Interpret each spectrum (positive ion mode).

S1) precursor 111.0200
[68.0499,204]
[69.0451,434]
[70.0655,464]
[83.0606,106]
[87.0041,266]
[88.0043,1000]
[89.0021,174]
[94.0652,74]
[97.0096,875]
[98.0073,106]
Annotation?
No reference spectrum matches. Formula: undetermined. Retention time: 7.5 min.

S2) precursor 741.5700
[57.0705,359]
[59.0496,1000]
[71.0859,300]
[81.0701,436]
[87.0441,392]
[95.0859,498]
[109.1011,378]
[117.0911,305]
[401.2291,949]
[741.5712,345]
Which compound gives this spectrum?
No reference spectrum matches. Formula candidates: C46H77O7+ (100% of fragment height). Low-mass fragments fit 109.1011 C8H13+, 95.0859 C7H11+, 87.0441 C4H7O2+, 81.0701 C6H9+, 71.0859 C5H11+, 59.0496 C3H7O+, 57.0705 C4H9+. Retention time: 7.6 min.

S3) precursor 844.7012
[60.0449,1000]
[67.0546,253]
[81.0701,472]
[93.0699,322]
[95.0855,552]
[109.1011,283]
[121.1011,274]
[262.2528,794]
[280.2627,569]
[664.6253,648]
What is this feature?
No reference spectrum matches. Formula: undetermined. Low-mass fragments fit 109.1011 C8H13+, 95.0855 C7H11+, 93.0699 C7H9+, 81.0701 C6H9+, 67.0546 C5H7+, 60.0449 C2H6NO+. Retention time: 7.4 min.

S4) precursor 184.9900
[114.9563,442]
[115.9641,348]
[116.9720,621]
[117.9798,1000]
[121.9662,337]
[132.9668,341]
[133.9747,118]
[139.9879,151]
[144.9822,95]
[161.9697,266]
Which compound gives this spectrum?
Reads as inorganic or metal-containing ion. Retention time: 7.5 min.

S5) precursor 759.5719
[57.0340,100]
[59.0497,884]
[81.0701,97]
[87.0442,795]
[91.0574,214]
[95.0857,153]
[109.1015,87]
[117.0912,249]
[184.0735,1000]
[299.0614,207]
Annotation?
Likely the lipid PC 34:2 (C42H80NO8P, [M+H]+). What was isolated is the M+1 isotope of that ion. Retention time: 7.4 min.

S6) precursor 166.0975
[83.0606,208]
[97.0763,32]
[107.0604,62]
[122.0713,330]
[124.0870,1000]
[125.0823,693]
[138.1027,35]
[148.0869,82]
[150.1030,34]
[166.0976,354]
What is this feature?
Assigned ions: 148.0869 C8H10N3+, 124.0870 C6H10N3+, 122.0713 C6H8N3+, 83.0606 C4H7N2+. Ion C8H12N3O+, likely [M+H]+ of C8H11N3O; structure open. Retention time: 7.6 min.
Structure candidates for C8H11N3O [M+H]+, most likely first: N-[(2-methylpyrimidin-4-yl)methyl]acetamide, CC(=O)NCc1ccnc(C)n1 0.05; CC(=O)Cc1cnc(C)nc1N (in silico) 0.05; Cc1ncc(CCC=O)c(N)n1 (in silico) 0.03; other 0.87

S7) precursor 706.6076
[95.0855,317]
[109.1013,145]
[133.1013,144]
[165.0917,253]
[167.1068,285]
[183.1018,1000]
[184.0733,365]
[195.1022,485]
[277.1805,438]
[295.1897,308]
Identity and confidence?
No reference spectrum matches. Formula: undetermined. Low-mass fragments fit 109.1013 C8H13+, 95.0855 C7H11+. Retention time: 7.4 min.

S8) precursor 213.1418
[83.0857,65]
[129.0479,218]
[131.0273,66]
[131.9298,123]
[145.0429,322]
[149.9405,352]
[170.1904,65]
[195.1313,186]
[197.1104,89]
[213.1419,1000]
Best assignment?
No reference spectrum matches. Formula: undetermined. Precursor loses H2O to 195.1313. Low-mass fragments fit 83.0857 C6H11+. Retention time: 7.7 min.

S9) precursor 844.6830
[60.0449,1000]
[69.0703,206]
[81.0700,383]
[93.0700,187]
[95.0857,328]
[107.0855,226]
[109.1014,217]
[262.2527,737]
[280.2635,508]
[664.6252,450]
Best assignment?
Peaks explained: 280.2635 C18H34NO+, 262.2527 C18H32N+, 60.0449 C2H6NO+. Tentatively the lipid HexCer 42:1;O4 (C48H93NO10, [M+H]+). Retention time: 7.4 min.

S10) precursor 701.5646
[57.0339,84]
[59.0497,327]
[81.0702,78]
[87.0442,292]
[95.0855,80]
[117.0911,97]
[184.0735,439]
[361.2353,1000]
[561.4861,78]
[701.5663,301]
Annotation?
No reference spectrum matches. Formula: undetermined. Low-mass fragments fit 95.0855 C7H11+, 87.0442 C4H7O2+, 81.0702 C6H9+, 59.0497 C3H7O+, 57.0339 C3H5O+. Retention time: 7.6 min.

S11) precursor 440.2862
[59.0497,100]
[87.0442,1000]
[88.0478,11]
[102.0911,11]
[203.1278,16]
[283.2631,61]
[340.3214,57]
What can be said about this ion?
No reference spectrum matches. Formula candidates: C20H42NO9+ (84% of fragment height). Top candidate: [M+NH4]+ of C20H38O9. Assuming C20H42NO9+: fragments: 87.0442 C4H7O2+, 59.0497 C3H7O+. Retention time: 7.5 min.

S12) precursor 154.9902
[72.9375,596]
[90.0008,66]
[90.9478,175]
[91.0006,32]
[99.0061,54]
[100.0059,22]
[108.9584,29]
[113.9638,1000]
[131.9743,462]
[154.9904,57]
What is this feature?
Reads as inorganic or metal-containing ion. Retention time: 7.7 min.

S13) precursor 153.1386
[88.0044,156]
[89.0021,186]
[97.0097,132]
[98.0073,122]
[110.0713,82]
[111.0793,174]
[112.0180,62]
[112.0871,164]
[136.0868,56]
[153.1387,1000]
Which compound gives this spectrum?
Ion formula C9H17N2+; adduct and structure open. A better scan would help confirm this. Retention time: 7.5 min.

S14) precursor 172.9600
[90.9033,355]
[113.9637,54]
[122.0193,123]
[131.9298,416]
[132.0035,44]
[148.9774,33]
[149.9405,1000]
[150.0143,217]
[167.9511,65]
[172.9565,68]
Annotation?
Reads as inorganic or metal-containing ion. Retention time: 7.7 min.

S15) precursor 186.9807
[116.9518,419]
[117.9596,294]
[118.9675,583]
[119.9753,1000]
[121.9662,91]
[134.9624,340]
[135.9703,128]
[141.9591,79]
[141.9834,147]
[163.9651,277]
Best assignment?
Reads as inorganic or metal-containing ion. Retention time: 7.7 min.

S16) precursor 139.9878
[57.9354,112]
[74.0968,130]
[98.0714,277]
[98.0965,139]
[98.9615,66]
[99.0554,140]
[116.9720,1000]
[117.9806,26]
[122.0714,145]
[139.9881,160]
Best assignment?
Reads as nickel adduct ion (NiC4H6N2+). Retention time: 7.7 min.

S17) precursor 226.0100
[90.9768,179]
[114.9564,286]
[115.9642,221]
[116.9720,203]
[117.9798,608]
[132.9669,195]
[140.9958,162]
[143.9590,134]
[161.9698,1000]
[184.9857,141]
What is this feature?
Reads as inorganic or metal-containing ion. Retention time: 7.6 min.

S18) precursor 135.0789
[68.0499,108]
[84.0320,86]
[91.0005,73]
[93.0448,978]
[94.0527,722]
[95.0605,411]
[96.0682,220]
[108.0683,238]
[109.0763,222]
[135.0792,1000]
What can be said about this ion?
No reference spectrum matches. Formula: undetermined. Precursor loses HCN to 108.0683. Low-mass fragments fit 95.0605 C5H7N2+, 93.0448 C5H5N2+, 68.0499 C4H6N+. Retention time: 7.6 min.

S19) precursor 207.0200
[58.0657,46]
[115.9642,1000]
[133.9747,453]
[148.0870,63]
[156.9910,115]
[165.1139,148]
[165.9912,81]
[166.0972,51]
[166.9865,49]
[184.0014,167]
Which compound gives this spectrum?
Reads as inorganic or metal-containing ion. A better scan would help confirm this. Retention time: 7.7 min.

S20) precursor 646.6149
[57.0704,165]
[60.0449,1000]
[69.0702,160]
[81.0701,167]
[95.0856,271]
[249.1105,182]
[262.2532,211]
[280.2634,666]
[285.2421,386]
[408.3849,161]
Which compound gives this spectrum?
Fragments: 285.2421 C17H33O3+, 280.2634 C18H34NO+, 95.0856 C7H11+, 60.0449 C2H6NO+. Tentatively the lipid Cer 42:2;O3 (C42H81NO4, [M+H-H2O]+). Retention time: 7.6 min.

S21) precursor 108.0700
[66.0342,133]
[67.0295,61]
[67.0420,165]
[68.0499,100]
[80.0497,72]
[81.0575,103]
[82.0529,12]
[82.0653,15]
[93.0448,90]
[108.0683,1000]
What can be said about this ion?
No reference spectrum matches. Formula: undetermined. Low-mass fragments fit 93.0448 C5H5N2+, 80.0497 C5H6N+, 68.0499 C4H6N+, 67.0295 C3H3N2+, 66.0342 C4H4N+. Retention time: 7.6 min.

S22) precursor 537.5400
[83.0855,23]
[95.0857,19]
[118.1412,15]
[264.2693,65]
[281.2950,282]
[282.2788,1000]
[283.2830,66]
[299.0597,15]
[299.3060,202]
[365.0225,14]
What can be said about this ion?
Fragments: 299.3060 C18H39N2O+, 282.2788 C18H36NO+, 281.2950 C18H37N2+, 264.2693 C18H34N+. Likely N-[2-(hexadecanoylamino)ethyl]hexadecanamide, CCCCCCCCCCCCCCCC(=O)NCCNC(=O)CCCCCCCCCCCCCCC or a close isomer (C34H68N2O2, [M+H]+). Retention time: 7.6 min.
Structure candidates for C34H68N2O2 [M+H]+, most likely first: N-[2-(hexadecanoylamino)ethyl]hexadecanamide, CCCCCCCCCCCCCCCC(=O)NCCNC(=O)CCCCCCCCCCCCCCC 0.71; other 0.29

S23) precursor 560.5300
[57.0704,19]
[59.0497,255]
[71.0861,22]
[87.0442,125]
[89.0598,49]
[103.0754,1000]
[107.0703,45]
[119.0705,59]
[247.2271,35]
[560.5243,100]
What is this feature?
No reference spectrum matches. Formula: undetermined. Low-mass fragments fit 119.0705 C5H11O3+, 87.0442 C4H7O2+, 59.0497 C3H7O+. Retention time: 7.4 min.

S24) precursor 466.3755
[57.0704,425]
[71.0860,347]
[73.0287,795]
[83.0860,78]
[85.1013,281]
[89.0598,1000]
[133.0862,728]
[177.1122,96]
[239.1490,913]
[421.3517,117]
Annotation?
Peaks explained: 239.1490 C10H23O6+, 73.0287 C3H5O2+, 71.0860 C5H11+, 57.0704 C4H9+. Ion C24H52NO7+, likely [M+NH4]+ of C24H48O7; structure open. Retention time: 7.6 min.
Structure candidates for C24H48O7 [M+NH4]+, most likely first: CCCCCCCCCCCCCC(=O)OCCOCCOCCOCCOCCO 0.07; CCCCCCCCCCCCCOCCOCCOCCOCCOCCOC=O (in silico) 0.07; CCCCCCCCCCCCOCCOCCOCCOCCOCCOC(C)=O 0.04; other 0.82

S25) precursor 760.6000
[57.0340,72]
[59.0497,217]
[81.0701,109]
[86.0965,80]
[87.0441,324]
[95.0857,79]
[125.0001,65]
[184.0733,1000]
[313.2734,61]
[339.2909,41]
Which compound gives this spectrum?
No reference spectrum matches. Formula: undetermined. Low-mass fragments fit 95.0857 C7H11+, 87.0441 C4H7O2+, 86.0965 C5H12N+, 81.0701 C6H9+, 59.0497 C3H7O+, 57.0340 C3H5O+. Retention time: 7.5 min.

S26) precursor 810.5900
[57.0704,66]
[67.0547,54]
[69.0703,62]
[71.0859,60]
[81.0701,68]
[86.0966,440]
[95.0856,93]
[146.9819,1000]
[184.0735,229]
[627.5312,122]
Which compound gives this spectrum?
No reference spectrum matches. Formula: undetermined. Low-mass fragments fit 95.0856 C7H11+, 86.0966 C5H12N+, 81.0701 C6H9+, 71.0859 C5H11+, 69.0703 C5H9+, 67.0547 C5H7+, 57.0704 C4H9+. Retention time: 7.7 min.

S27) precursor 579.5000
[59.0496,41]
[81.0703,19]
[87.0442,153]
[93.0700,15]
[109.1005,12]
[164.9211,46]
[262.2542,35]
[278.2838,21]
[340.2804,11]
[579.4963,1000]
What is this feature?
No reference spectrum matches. Formula: undetermined. Low-mass fragments fit 93.0700 C7H9+, 87.0442 C4H7O2+, 81.0703 C6H9+, 59.0496 C3H7O+. Retention time: 7.6 min.

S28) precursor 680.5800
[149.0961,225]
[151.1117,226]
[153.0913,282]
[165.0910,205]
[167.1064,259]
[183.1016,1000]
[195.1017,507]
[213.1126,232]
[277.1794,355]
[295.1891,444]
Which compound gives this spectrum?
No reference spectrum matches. Formula candidates: C41H78NO6+ (100% of fragment height). Retention time: 7.4 min.

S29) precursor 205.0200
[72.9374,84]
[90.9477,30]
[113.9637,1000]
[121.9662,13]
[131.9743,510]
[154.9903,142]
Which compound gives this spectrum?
Reads as inorganic or metal-containing ion. Retention time: 7.7 min.

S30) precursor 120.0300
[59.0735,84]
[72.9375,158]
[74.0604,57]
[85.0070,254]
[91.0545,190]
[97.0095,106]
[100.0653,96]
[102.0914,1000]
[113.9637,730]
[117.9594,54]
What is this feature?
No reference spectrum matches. Formula: undetermined. Retention time: 7.7 min.

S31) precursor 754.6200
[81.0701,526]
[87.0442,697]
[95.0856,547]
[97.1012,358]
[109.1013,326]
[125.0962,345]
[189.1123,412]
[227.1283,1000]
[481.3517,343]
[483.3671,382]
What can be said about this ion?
Tentative composition C44H84NO8+. This ion alone may not settle the call. Retention time: 7.4 min.

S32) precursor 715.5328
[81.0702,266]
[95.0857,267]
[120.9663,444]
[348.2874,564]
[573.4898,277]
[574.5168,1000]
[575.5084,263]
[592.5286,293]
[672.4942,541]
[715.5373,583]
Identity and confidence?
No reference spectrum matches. Formula: undetermined. Precursor loses C2H8NO4P to 574.5168. Low-mass fragments fit 95.0857 C7H11+, 81.0702 C6H9+. Retention time: 7.7 min.

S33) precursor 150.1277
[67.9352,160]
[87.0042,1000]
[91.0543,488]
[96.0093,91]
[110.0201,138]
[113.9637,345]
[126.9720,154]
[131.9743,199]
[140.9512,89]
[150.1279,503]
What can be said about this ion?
Ion formula C10H16N+; adduct and structure open. Some main peaks are unassigned, so the spectrum may be mixed. Retention time: 7.7 min.

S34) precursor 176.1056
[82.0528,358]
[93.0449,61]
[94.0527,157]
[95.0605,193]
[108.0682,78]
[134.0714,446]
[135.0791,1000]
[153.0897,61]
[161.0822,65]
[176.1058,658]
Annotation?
Tentative composition C11H14NO+. This spectrum alone may not be enough to confirm it. Retention time: 7.6 min.

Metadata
Source: Homo sapiens
Acquired on: Q Exactive
Extract: ethanol-water (9:1)
Clinical group: healthy
Method: C18 positive ESI, Q Exactive
Material: vagina
Title: Amerindians UrbanizationGradient
Tags: feces, urine, skin, urban
